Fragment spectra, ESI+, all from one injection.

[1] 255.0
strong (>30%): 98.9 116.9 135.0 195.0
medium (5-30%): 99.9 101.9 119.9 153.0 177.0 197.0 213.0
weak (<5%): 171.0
Likely inorganic or metal-containing ion. This scan alone may not settle the call. (p = 0.75). RT = 283 s

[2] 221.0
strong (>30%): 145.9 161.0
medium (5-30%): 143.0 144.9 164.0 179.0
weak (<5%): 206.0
Likely inorganic or metal-containing ion. This scan alone may not settle the call. (p = 0.78). RT = 283 s

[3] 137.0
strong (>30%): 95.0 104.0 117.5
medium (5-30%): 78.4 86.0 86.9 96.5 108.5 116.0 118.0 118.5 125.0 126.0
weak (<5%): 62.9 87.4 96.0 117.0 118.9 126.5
Likely inorganic or metal-containing ion. This scan alone may not settle the call. (p = 0.76). RT = 286 s

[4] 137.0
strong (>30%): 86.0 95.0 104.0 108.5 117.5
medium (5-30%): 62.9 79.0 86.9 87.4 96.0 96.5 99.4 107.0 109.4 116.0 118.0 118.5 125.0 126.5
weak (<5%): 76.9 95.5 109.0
Likely inorganic or metal-containing ion. This scan alone may not settle the call. (p = 0.71). RT = 288 s

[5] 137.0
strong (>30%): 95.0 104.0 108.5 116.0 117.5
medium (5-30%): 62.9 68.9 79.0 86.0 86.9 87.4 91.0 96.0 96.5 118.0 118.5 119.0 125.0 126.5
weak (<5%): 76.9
Likely inorganic or metal-containing ion. This scan alone may not settle the call. (p = 0.78). RT = 290 s

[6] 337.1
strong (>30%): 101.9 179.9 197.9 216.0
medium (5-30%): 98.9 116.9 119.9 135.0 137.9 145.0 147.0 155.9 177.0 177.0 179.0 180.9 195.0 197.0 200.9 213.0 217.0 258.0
Ion formula probably C14H18NaO8+. This spectrum alone may not be enough to confirm it. RT = 296 s

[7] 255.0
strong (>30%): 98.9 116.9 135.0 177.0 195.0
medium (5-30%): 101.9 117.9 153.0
Likely inorganic or metal-containing ion. This scan alone may not settle the call. (p = 0.68). RT = 313 s

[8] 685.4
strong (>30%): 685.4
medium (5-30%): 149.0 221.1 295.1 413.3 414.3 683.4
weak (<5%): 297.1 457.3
Ion formula probably C42H63NaO4P+. This ion alone may not settle the call. RT = 400 s

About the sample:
Instrument: impact HD
Run type: standard
Material: chemical mixture standard (5 uM)
Title: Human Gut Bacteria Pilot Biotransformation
Keywords: Anaerobic bacteria, human gut microbiome
